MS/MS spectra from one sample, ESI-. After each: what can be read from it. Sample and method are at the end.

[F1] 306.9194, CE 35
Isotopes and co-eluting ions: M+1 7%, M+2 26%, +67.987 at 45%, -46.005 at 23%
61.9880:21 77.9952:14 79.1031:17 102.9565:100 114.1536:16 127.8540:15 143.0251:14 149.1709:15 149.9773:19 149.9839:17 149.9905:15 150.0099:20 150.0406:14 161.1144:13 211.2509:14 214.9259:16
Likely salt cluster ion: C4O4ClF6Na2-. This scan alone may not settle the call. RT 7.5 min.

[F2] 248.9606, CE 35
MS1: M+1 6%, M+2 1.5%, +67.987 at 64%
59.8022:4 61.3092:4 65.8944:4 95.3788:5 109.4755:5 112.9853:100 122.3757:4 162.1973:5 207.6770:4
Reads as inorganic or metal-containing ion. This scan alone may not settle the call. RT 7.5 min.

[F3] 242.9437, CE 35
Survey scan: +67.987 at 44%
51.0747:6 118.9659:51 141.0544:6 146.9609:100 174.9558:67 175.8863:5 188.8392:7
Reads as inorganic or metal-containing ion. This scan alone may not settle the call. RT 7.5 min.

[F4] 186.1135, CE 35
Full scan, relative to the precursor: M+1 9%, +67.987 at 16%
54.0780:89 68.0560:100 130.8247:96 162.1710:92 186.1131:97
Tentative composition C9H16NO3-. Some main peaks are unassigned, so the spectrum may be mixed. RT 7.5 min.

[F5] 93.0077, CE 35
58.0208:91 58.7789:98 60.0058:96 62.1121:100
Reads as inorganic or metal-containing ion. This scan alone may not settle the call. RT 7.5 min.

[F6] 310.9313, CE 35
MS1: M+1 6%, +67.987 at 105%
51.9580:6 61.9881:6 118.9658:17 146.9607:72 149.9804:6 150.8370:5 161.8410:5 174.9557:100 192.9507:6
Reads as inorganic or metal-containing ion. RT 7.5 min.

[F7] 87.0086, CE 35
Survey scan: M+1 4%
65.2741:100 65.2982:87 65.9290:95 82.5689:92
Ion formula C3H3O3-; adduct and structure open. May be an in-source fragment. Some main peaks are unassigned, so the spectrum may be mixed. RT 7.5 min.

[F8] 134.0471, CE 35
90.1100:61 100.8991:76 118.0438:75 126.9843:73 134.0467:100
Ion formula C5H4N5-; adduct and structure open. This scan alone may not settle the call. Some main peaks are unassigned, so the spectrum may be mixed. RT 7.5 min.

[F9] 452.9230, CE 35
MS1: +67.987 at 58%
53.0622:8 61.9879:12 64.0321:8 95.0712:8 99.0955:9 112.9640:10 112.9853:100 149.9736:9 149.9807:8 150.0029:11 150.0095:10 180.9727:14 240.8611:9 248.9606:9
Reads as inorganic or metal-containing ion. RT 7.5 min.

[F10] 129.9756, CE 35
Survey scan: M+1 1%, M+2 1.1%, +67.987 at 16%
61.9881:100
Reads as inorganic or metal-containing ion. This scan alone may not settle the call. RT 7.6 min.

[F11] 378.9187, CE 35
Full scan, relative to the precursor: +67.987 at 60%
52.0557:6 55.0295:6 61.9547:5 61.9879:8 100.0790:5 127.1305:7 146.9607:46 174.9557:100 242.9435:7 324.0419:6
Reads as inorganic or metal-containing ion. RT 7.6 min.

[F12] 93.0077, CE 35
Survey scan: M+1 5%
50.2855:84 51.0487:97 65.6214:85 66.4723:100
Reads as inorganic or metal-containing ion. This scan alone may not settle the call. RT 7.6 min.

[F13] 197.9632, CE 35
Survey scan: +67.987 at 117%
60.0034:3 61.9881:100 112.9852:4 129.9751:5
Likely salt cluster ion: C2H2NO7Na2-. RT 7.6 min.

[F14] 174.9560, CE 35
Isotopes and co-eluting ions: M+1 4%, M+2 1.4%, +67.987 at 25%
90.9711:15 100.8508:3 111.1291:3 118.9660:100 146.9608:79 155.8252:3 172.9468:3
Likely calcium adduct ion: CaC3H3O6-. RT 7.6 min.

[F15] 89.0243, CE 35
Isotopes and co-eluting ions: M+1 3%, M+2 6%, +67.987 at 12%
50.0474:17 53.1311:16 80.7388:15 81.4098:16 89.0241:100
Tentative composition C3H5O3-. May be an in-source fragment. RT 7.6 min.

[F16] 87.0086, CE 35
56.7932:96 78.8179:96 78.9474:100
Ion formula C3H3O3-; adduct and structure open. May be an in-source fragment. Some main peaks are unassigned, so the spectrum may be mixed. RT 7.6 min.

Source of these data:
Source: Vibrio cholerae
MS platform: Thermo Fusion Orbitrap
Study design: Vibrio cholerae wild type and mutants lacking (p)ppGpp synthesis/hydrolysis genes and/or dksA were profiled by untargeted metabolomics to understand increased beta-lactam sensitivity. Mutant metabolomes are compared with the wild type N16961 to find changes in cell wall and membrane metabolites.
Method: rp neg
Material: bacterial cells
Strain: N16961 background
Run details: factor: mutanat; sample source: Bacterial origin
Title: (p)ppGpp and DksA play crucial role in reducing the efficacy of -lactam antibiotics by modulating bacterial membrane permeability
